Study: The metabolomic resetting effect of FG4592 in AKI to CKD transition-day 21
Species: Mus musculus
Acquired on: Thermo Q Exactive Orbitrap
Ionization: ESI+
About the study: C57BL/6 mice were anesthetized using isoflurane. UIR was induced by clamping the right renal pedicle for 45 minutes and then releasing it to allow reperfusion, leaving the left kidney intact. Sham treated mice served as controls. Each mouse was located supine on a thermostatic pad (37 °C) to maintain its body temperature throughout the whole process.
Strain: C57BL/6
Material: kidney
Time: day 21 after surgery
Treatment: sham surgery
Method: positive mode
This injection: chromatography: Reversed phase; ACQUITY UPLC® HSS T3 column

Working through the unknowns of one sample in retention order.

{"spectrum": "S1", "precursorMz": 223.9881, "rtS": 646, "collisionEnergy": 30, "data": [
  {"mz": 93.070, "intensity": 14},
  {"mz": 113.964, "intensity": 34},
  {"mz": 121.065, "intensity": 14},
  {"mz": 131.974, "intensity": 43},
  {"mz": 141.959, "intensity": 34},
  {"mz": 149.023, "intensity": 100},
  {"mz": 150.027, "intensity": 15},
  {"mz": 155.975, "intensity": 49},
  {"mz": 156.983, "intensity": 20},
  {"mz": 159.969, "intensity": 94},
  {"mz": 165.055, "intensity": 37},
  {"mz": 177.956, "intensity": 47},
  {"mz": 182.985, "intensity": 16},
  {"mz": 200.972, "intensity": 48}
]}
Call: Reads as inorganic or metal-containing ion. Confidence 0.80. The spectrum may be mixed.

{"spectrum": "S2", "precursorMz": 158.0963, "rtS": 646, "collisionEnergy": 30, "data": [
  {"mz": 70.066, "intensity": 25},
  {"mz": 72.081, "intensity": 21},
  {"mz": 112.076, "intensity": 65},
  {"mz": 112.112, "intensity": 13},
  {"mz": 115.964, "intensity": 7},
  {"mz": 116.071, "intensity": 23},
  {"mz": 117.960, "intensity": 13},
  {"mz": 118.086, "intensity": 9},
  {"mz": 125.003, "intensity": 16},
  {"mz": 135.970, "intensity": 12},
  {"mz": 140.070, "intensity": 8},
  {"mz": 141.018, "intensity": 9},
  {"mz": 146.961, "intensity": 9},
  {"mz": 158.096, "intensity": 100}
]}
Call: By mass alone: 70.066 C4H8N+. Commonly read as 70.066 (proline immonium), though other structures fit. The spectrum may be mixed.

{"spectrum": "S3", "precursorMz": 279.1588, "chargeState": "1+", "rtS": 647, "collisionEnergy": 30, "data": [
  {"mz": 57.071, "intensity": 26, "assignment": "C4H9+"},
  {"mz": 149.023, "intensity": 100, "assignment": "C8H5O3+"},
  {"mz": 150.027, "intensity": 5},
  {"mz": 167.034, "intensity": 2}
]}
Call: [M+H]+ of C16H22O4; a weak lead is Dibutyl phthalate, CCCCOC(=O)c1ccccc1C(=O)OCCCC or something close to it. Likely class: Benzene and substituted derivatives. Confidence 0.55.
Structure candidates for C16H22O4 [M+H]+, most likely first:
Dibutyl phthalate, CCCCOC(=O)c1ccccc1C(=O)OCCCC: 0.55
Diisobutyl phthalate, CC(C)COC(=O)c1ccccc1C(=O)OCC(C)C: 0.11
not listed: 0.34

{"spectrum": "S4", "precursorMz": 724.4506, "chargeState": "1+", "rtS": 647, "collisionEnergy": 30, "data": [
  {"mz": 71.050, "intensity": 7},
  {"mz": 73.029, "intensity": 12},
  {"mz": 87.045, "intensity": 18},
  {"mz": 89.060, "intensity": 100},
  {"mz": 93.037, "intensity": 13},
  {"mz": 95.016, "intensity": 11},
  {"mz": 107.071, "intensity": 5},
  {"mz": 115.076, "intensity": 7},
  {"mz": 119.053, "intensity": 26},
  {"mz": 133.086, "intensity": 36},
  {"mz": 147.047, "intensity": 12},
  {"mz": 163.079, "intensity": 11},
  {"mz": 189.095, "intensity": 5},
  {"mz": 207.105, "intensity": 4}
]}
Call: By mass alone: 133.086 C6H13O3+, 115.076 C6H11O2+, 89.060 C4H9O2+, 87.045 C4H7O2+, 73.029 C3H5O2+, 71.050 C4H7O+. Commonly read as 133.086 (polyethylene glycol unit), 89.060 (polyethylene glycol unit), though other structures fit.

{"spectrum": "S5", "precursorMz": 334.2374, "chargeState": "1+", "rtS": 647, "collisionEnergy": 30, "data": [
  {"mz": 124.076, "intensity": 20, "assignment": "C7H10NO+"},
  {"mz": 184.096, "intensity": 3},
  {"mz": 272.201, "intensity": 100, "assignment": "C18H26NO+"},
  {"mz": 273.204, "intensity": 14},
  {"mz": 274.215, "intensity": 6},
  {"mz": 334.238, "intensity": 29, "assignment": "C20H32NO3+ precursor"}
]}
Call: Tentative composition C20H32NO3+. Confidence 0.88.

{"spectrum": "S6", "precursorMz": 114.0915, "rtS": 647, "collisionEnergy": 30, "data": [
  {"mz": 68.050, "intensity": 10, "assignment": "C4H6N+"},
  {"mz": 69.071, "intensity": 6, "assignment": "C5H9+"},
  {"mz": 70.029, "intensity": 9, "assignment": "C3H4NO+"},
  {"mz": 70.066, "intensity": 4, "assignment": "C4H8N+"},
  {"mz": 71.030, "intensity": 12},
  {"mz": 74.061, "intensity": 4, "assignment": "C3H8NO+"},
  {"mz": 79.055, "intensity": 4, "assignment": "C6H7+"},
  {"mz": 80.035, "intensity": 6},
  {"mz": 86.061, "intensity": 4, "assignment": "C4H8NO+"},
  {"mz": 87.045, "intensity": 4},
  {"mz": 91.058, "intensity": 6},
  {"mz": 96.008, "intensity": 5},
  {"mz": 96.081, "intensity": 4, "assignment": "C6H10N+"},
  {"mz": 114.092, "intensity": 100, "assignment": "C6H12NO+ precursor"}
]}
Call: Ion C6H12NO+, likely [M+H]+ of C6H11NO; structure open. Confidence 0.77. The spectrum may be mixed.
Structure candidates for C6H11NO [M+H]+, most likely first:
Caprolactam, OC1=NCCCCC1: 0.22
2-hydroxyhexanenitrile, CCCCC(O)C#N: 0.04
not listed: 0.74

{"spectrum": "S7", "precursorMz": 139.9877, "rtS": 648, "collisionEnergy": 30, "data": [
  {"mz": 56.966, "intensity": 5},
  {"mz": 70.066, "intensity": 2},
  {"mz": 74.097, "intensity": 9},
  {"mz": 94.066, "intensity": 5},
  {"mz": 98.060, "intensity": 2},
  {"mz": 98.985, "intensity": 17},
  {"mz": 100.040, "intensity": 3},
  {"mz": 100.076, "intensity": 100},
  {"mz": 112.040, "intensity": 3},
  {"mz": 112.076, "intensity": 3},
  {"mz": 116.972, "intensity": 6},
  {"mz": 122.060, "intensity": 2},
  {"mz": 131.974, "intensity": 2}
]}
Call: Unassigned. The spectrum may be mixed.

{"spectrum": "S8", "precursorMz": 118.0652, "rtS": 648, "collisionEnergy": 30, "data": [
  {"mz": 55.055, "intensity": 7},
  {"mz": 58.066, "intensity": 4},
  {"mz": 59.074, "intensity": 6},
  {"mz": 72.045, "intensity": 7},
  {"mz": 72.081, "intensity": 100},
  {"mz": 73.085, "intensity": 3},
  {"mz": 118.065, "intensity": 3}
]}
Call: The ion is C8H8N+. This scan alone may not settle the call. Much of the strong signal is not assigned to this ion. The spectrum may be mixed.

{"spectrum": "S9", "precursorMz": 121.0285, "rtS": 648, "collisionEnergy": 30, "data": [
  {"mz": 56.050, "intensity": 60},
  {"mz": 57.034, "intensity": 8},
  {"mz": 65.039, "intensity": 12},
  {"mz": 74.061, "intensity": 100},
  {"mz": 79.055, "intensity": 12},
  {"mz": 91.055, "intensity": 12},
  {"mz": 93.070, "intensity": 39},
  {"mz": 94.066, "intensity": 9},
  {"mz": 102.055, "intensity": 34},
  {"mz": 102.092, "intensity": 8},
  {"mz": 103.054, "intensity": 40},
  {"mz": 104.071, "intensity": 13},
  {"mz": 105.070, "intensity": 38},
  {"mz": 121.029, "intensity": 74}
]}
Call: Tentative composition C7H5O2+. The call may need more than this one scan.

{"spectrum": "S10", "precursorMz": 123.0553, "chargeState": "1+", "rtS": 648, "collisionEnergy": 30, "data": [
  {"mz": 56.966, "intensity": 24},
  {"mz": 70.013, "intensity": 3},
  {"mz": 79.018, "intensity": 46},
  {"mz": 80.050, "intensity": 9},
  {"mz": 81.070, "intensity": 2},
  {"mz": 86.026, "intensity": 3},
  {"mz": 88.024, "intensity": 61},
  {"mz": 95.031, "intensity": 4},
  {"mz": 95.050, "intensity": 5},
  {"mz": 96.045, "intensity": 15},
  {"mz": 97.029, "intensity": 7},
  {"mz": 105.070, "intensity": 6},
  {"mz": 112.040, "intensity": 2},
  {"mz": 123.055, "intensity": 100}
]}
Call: Ion C6H7N2O+, likely [M+H]+ of C6H6N2O; structure open.

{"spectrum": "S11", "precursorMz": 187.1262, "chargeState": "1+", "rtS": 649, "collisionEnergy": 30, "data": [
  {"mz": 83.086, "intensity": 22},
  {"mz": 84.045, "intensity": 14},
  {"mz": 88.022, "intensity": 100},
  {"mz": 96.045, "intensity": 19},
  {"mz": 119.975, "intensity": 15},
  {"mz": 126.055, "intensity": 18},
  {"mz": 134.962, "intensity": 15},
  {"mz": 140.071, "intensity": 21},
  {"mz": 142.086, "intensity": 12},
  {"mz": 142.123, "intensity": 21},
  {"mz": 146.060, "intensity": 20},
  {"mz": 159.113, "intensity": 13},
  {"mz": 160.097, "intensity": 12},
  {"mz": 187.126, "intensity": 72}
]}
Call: By mass alone: 83.086 C6H11+.

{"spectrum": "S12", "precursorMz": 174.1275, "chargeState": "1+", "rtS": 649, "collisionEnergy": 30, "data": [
  {"mz": 57.071, "intensity": 8, "assignment": "C4H9+"},
  {"mz": 62.061, "intensity": 11},
  {"mz": 71.086, "intensity": 10, "assignment": "C5H11+"},
  {"mz": 86.097, "intensity": 59, "assignment": "C5H12N+"},
  {"mz": 87.100, "intensity": 7},
  {"mz": 114.055, "intensity": 8},
  {"mz": 118.066, "intensity": 7, "assignment": "C8H8N+"},
  {"mz": 128.071, "intensity": 9},
  {"mz": 128.107, "intensity": 17},
  {"mz": 132.081, "intensity": 7, "assignment": "C9H10N+"},
  {"mz": 132.102, "intensity": 16},
  {"mz": 146.081, "intensity": 7},
  {"mz": 151.938, "intensity": 12},
  {"mz": 174.128, "intensity": 100, "assignment": "C12H16N+ precursor"}
]}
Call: Tentative composition C12H16N+. Confidence 0.56. The spectrum may be mixed.
Structure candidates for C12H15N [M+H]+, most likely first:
3-(2-methylpropyl)-1H-indole, CC(C)Cc1c[nH]c2ccccc12: 0.13
3-butyl-1H-indole, CCCCc1c[nH]c2ccccc12: 0.06
not listed: 0.81

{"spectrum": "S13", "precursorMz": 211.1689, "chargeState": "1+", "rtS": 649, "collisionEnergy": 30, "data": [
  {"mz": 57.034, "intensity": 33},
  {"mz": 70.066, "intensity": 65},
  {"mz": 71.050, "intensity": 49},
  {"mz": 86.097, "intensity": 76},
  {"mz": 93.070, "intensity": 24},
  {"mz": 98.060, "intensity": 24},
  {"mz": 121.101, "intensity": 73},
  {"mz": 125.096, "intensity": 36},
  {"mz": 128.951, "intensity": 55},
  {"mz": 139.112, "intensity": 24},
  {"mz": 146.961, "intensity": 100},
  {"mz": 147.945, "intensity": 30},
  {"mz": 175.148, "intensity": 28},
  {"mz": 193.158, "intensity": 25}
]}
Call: By mass alone: 139.112 C9H15O+, 125.096 C8H13O+, 121.101 C9H13+, 93.070 C7H9+, 71.050 C4H7O+. The spectrum may be mixed.

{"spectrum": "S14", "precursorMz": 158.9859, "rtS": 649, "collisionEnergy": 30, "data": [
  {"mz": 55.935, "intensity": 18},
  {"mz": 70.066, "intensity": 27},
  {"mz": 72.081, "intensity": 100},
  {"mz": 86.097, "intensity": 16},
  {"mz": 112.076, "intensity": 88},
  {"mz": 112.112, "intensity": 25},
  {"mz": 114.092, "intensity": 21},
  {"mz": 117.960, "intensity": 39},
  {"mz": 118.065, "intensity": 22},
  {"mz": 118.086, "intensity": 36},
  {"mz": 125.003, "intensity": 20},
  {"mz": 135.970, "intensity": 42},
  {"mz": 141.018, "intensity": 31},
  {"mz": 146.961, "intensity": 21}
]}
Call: Unassigned. The spectrum may be mixed.

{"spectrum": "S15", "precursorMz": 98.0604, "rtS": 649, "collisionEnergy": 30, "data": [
  {"mz": 53.039, "intensity": 5, "assignment": "C4H5+"},
  {"mz": 55.055, "intensity": 8, "assignment": "C4H7+"},
  {"mz": 56.050, "intensity": 7, "assignment": "C3H6N+"},
  {"mz": 56.966, "intensity": 4},
  {"mz": 57.034, "intensity": 5, "assignment": "C3H5O+"},
  {"mz": 57.071, "intensity": 6},
  {"mz": 69.034, "intensity": 7, "assignment": "C4H5O+"},
  {"mz": 70.029, "intensity": 6, "assignment": "C3H4NO+"},
  {"mz": 70.066, "intensity": 58, "assignment": "C4H8N+"},
  {"mz": 71.050, "intensity": 5, "assignment": "C4H7O+"},
  {"mz": 79.055, "intensity": 9},
  {"mz": 80.050, "intensity": 5, "assignment": "C5H6N+"},
  {"mz": 81.070, "intensity": 14},
  {"mz": 98.060, "intensity": 100, "assignment": "C5H8NO+ precursor"}
]}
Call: Tentative composition C5H8NO+. Confidence 0.66. The spectrum may be mixed.

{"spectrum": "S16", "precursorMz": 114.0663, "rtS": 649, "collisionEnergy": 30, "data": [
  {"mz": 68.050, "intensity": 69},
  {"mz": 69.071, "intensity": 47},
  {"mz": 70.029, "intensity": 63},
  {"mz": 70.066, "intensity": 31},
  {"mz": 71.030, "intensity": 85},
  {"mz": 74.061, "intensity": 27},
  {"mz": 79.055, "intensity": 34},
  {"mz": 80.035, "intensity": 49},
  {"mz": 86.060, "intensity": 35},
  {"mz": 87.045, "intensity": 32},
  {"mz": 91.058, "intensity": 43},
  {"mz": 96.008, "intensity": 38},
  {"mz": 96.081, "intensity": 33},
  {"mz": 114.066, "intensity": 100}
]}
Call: Tentative composition C4H8N3O+. The call may need more than this one scan. The spectrum may be mixed.

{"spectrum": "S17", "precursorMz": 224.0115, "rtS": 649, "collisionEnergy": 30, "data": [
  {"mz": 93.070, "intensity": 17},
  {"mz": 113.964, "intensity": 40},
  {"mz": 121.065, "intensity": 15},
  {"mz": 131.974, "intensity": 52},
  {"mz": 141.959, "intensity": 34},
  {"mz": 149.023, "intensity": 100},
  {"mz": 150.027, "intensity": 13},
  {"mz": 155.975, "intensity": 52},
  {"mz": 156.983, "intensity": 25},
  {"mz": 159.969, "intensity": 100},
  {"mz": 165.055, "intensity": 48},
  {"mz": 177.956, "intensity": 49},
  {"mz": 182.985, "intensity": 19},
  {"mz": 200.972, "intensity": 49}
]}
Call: Not annotated. The spectrum may be mixed.

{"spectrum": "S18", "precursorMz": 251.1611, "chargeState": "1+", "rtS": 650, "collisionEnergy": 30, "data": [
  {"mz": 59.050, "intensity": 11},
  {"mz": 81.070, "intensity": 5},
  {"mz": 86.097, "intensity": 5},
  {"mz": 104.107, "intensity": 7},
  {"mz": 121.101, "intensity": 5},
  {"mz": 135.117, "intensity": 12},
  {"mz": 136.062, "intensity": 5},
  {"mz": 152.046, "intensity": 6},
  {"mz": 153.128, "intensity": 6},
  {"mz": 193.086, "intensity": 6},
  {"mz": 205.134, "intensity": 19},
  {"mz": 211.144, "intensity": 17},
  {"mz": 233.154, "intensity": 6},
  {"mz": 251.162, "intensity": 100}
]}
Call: By mass alone: 153.128 C10H17O+, 136.062 C5H6N5+, 104.107 C5H14NO+, 86.097 C5H12N+, 81.070 C6H9+. Commonly read as 136.062 (protonated adenine), 104.107 (choline), 86.097 (leucine or isoleucine immonium), though other structures fit.

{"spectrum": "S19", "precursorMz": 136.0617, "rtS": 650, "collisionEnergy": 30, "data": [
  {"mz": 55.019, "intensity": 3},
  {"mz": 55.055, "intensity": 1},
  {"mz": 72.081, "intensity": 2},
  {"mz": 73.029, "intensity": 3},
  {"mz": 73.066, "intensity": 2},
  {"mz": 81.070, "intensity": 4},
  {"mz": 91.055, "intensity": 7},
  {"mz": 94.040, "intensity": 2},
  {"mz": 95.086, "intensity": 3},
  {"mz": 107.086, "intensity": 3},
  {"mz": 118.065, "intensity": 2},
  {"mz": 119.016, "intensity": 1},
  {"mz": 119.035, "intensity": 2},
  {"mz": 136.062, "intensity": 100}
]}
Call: Tentative composition C5H6N5+.

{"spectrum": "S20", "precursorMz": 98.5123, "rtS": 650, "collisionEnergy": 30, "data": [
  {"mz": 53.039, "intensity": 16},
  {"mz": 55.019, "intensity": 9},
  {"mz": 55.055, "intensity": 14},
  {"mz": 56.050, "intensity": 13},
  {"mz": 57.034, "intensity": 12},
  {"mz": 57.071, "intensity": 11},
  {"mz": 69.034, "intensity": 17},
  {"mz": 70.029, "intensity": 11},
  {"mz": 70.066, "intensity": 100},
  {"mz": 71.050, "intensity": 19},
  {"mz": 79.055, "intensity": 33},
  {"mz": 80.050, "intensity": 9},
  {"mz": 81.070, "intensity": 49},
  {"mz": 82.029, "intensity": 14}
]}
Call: No confident match or formula.

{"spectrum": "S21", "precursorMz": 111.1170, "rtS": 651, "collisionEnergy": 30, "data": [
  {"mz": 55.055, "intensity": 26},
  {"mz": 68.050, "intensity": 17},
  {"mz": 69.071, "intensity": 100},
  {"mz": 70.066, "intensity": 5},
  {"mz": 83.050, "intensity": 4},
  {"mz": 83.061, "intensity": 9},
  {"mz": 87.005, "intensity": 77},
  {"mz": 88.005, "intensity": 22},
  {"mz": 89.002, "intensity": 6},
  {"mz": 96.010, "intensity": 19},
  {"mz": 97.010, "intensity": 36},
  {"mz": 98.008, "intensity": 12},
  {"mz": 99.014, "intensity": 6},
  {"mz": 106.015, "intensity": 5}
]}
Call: Tentative composition C8H15+. Much of the strong signal is not assigned to this ion. The spectrum may be mixed.

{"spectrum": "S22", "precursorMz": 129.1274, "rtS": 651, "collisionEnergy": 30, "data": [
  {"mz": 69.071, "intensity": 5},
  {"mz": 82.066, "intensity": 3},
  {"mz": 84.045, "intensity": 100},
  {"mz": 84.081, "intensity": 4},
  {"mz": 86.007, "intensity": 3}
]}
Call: Tentative composition C8H17O+. Another ion of the same compound would help confirm this. Much of the strong signal is not assigned to this ion. The spectrum may be mixed.

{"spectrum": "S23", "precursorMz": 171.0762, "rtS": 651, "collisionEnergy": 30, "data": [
  {"mz": 72.045, "intensity": 13, "assignment": "C3H6NO+"},
  {"mz": 83.086, "intensity": 3},
  {"mz": 84.045, "intensity": 54, "assignment": "C4H6NO+"},
  {"mz": 89.071, "intensity": 27, "assignment": "C3H9N2O+"},
  {"mz": 125.961, "intensity": 3},
  {"mz": 130.050, "intensity": 100, "assignment": "C5H8NO3+"},
  {"mz": 130.966, "intensity": 3},
  {"mz": 131.053, "intensity": 3},
  {"mz": 146.961, "intensity": 2},
  {"mz": 148.018, "intensity": 3},
  {"mz": 148.977, "intensity": 13}
]}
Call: [M+H-H2O]+ of C7H12N2O4; best candidate, uncertain: Aceglutamide, CC(=O)NC(CCC(N)=O)C(=O)O. Confidence 0.55. The spectrum may be mixed.
Structure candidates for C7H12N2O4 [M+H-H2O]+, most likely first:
Aceglutamide, CC(=O)NC(CCC(N)=O)C(=O)O: 0.55
not listed: 0.45

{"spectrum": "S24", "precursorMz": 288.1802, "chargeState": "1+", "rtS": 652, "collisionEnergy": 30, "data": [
  {"mz": 76.040, "intensity": 100, "assignment": "C2H6NO2+"},
  {"mz": 85.102, "intensity": 20, "assignment": "C6H13+"},
  {"mz": 93.070, "intensity": 21, "assignment": "C7H9+"},
  {"mz": 99.081, "intensity": 13, "assignment": "C6H11O+"},
  {"mz": 113.096, "intensity": 50, "assignment": "C7H13O+"},
  {"mz": 135.117, "intensity": 28, "assignment": "C10H15+"},
  {"mz": 149.132, "intensity": 70, "assignment": "C11H17+"},
  {"mz": 153.127, "intensity": 58, "assignment": "C10H17O+"},
  {"mz": 158.081, "intensity": 31, "assignment": "C7H12NO3+"},
  {"mz": 177.127, "intensity": 27, "assignment": "C12H17O+"},
  {"mz": 183.029, "intensity": 70},
  {"mz": 184.032, "intensity": 21},
  {"mz": 195.138, "intensity": 25, "assignment": "C12H19O2+"},
  {"mz": 228.159, "intensity": 26, "assignment": "C12H22NO3+"}
]}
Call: Ion C14H26NO5+, likely [M+H]+ of C14H25NO5; structure open. Likely class: Carboxylic acids and derivatives. Confidence 0.81.

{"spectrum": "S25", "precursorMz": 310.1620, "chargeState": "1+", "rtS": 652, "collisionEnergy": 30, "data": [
  {"mz": 55.055, "intensity": 1, "assignment": "C4H7+"},
  {"mz": 57.071, "intensity": 2, "assignment": "C4H9+"},
  {"mz": 81.070, "intensity": 2, "assignment": "C6H9+"},
  {"mz": 88.040, "intensity": 2, "assignment": "C3H6NO2+"},
  {"mz": 253.141, "intensity": 16, "assignment": "C12H22NaO4+"},
  {"mz": 310.163, "intensity": 100, "assignment": "C14H25NNaO5+ precursor"}
]}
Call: Ion C14H25NNaO5+, likely [M+Na]+ of C14H25NO5; structure open. Likely class: Carboxylic acids and derivatives. Another ion of the same compound would help confirm this. Confidence 0.80.

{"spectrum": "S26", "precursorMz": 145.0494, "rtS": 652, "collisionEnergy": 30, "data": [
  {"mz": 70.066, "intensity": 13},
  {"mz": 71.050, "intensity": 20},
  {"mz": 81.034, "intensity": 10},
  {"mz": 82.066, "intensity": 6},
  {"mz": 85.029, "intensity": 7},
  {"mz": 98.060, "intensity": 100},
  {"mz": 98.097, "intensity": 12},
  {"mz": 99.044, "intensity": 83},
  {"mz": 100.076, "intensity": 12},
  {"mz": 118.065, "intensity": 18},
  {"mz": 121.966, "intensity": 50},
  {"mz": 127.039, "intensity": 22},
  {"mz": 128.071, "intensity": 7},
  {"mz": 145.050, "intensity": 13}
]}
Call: Mass differences fit H2O to 127.039, CH2O2 to 99.044, CH2O2 + H2O to 81.034, C2H2O3 to 71.050. By mass alone: 127.039 C6H7O3+, 99.044 C5H7O2+, 85.029 C4H5O2+, 82.066 C5H8N+, 81.034 C5H5O+, 71.050 C4H7O+.

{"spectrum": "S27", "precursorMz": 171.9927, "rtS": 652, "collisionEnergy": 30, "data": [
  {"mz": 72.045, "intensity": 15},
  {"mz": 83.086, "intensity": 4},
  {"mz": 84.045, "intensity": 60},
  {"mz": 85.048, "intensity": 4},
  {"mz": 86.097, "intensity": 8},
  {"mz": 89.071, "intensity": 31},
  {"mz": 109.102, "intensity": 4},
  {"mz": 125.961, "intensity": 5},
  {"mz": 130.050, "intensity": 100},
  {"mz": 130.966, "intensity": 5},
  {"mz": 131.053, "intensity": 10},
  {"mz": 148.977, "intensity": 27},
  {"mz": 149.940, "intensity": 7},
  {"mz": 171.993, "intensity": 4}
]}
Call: No annotation. The spectrum may be mixed.

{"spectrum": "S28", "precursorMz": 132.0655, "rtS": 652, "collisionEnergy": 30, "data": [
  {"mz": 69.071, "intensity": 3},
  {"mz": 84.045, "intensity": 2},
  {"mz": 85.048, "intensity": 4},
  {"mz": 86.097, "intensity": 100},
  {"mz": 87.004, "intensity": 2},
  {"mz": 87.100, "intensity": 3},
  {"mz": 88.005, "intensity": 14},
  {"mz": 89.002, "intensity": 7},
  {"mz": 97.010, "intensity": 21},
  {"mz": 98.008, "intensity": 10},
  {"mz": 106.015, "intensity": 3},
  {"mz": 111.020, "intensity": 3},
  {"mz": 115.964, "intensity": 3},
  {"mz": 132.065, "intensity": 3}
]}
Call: Tentative composition C5H10NO3+. Much of the strong signal is not assigned to this ion. The spectrum may be mixed.

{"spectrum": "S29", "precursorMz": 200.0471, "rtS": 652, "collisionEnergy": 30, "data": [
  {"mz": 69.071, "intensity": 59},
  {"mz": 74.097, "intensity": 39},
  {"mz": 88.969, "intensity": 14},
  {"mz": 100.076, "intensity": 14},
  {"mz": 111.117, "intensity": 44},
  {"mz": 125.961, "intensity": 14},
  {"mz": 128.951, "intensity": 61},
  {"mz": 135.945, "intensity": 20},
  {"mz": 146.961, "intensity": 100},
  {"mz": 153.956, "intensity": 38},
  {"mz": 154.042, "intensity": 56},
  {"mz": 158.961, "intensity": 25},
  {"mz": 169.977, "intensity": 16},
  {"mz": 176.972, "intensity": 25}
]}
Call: Ion C9H11ClNO2+, likely [M+H]+ of C9H10ClNO2; structure open. Much of the strong signal is not assigned to this ion. The spectrum may be mixed.
